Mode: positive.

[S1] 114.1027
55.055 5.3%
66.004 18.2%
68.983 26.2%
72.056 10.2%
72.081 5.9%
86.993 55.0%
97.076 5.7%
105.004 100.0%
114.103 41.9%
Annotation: Best ion formula, uncertain: C5H12N3+. Much of the strong signal is not assigned to this ion. RT 47 s.

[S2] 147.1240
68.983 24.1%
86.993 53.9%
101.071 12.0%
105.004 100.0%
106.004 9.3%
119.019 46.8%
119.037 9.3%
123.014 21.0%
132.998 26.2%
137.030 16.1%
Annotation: Low-mass fragments fit 101.071 C4H9N2O+. No confident formula. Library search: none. RT 47 s.

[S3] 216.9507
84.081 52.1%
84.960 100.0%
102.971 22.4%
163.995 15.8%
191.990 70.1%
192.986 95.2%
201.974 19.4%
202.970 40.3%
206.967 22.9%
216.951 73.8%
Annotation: No confident formula. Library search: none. RT 48 s.

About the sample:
Sample origin: Pavona decussata
Instrument: ThermoTM Q-ExactiveTM mass spectrometer
Preparation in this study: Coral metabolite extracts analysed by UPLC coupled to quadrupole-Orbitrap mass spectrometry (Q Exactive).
Material: coral
Dataset: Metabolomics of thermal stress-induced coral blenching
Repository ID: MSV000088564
